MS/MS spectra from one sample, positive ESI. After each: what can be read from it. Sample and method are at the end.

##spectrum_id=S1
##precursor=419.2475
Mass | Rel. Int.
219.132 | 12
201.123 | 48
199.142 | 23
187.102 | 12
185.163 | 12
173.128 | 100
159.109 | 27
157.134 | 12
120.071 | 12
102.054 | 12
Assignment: Low-mass fragments fit 157.134 C8H17N2O+. No confident formula. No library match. tR 1.3 min.

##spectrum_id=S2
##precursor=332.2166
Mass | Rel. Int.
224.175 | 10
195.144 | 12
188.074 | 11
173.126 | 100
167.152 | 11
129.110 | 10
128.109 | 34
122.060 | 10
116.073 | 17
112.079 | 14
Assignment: Tentative composition C15H30N3O5+. This scan alone may not settle the call. Some main peaks are unassigned, so the spectrum may be mixed. tR 2.3 min.

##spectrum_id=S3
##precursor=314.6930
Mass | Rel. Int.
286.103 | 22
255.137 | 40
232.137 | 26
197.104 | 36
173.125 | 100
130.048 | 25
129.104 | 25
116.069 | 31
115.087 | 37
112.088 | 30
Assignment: No confident formula. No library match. tR 2.2 min.

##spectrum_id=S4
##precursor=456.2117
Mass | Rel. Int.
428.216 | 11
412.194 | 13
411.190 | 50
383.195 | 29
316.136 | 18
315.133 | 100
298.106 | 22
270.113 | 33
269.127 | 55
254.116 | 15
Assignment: The ion is C24H30N3O6+. tR 2.4 min.

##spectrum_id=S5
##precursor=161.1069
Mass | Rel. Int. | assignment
155.061 | 6 | 
145.085 | 15 | 
144.081 | 100 | C10H10N+ (NH3 lost)
143.072 | 34 | C10H9N+•
118.069 | 5 | 
117.070 | 19 | C9H9+ (CH4N2 lost)
115.053 | 10 | C9H7+ (CH6N2 lost)
Assignment: [M+H]+ of C10H12N2, probably Tryptamine, NCCc1c[nH]c2ccccc12. Likely class: Indoles and derivatives. tR 1.2 min.
Candidates for C10H12N2 [M+H]+, with the chance of each: Tryptamine, NCCc1c[nH]c2ccccc12 0.83 | other 0.17

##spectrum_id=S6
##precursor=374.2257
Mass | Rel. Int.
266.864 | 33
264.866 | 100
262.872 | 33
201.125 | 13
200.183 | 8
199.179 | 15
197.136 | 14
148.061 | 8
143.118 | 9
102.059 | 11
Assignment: Low-mass fragments fit 148.061 C5H10NO4+, 143.118 C7H15N2O+. No confident formula. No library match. tR 2.0 min.

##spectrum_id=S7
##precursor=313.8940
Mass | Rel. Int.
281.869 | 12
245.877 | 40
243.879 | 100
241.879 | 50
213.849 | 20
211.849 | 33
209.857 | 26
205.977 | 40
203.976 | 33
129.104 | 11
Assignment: Reads as inorganic or metal-containing ion. tR 1.1 min.

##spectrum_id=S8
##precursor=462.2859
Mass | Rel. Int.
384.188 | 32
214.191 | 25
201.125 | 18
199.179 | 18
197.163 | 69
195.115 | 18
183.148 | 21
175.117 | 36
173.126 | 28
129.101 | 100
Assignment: No confident formula. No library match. tR 2.4 min.

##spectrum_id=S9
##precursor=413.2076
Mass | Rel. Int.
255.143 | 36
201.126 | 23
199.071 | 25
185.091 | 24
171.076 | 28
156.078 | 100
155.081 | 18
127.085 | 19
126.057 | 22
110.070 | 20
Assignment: No confident formula. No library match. tR 2.3 min.

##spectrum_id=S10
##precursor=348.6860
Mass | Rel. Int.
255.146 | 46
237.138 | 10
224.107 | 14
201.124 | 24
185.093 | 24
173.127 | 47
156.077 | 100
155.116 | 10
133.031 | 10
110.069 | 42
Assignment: No confident formula. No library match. tR 2.1 min.

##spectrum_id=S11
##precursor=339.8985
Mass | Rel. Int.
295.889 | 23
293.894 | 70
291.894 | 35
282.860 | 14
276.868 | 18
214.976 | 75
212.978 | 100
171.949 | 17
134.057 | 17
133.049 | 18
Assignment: Reads as inorganic or metal-containing ion. tR 1.3 min.

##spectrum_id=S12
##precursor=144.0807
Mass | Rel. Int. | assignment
144.080 | 100 | C10H10N+ precursor
142.068 | 19 | 
127.053 | 9 | 
122.023 | 7 | 
118.074 | 9 | 
117.069 | 79 | C9H9+ (HCN lost)
116.049 | 7 | C8H6N+ (C2H4 lost)
115.054 | 48 | C9H7+ (CH3N lost)
103.057 | 11 | 
102.048 | 8 | 
Assignment: The ion is C10H10N+. This scan alone may not settle the call. tR 1.1 min.

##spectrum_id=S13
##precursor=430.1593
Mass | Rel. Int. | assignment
386.142 | 17 | 
385.138 | 100 | 
367.127 | 12 | 
339.137 | 19 | 
315.133 | 54 | C17H19N2O4+
298.107 | 19 | C17H16NO4+
270.112 | 30 | C16H16NO3+
269.128 | 61 | C16H17N2O2+
254.116 | 13 | C13H18O5+•
135.068 | 21 | C8H9NO+•
Assignment: Likely formula C21H23N3O7 ([M+H]+, ion C21H24N3O7+). Likely class: Carboxylic acids and derivatives. tR 1.4 min.
Candidates for C21H23N3O7 [M+H]+, with the chance of each: NC1Cc2ccc(O)c(c2)Oc2ccc(cc2)CC(C(=O)O)NC(=O)C(CO)NC1=O 0.48 | NC1Cc2cc(ccc2O)-c2ccc(O)c(c2)CC(C(=O)O)NC(=O)C(CO)NC1=O 0.09 | other 0.43

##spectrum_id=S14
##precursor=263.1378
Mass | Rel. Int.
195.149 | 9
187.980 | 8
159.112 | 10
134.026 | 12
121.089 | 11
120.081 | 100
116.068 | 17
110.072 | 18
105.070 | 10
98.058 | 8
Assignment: Low-mass fragments fit 120.081 C8H10N+, 105.070 C8H9+. Commonly read as 120.081 (phenylalanine immonium), though other structures fit. No confident formula. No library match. tR 2.4 min.

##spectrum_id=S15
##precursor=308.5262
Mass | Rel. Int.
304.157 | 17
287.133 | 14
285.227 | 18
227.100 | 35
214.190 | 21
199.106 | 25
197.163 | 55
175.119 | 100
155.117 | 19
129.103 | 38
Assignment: No confident formula. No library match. tR 2.4 min.

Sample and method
Organism listed for the study: Coral
MS platform: Q Exactive
Study: Coral Organelles
Keywords: Coral, non-targted metabolomics
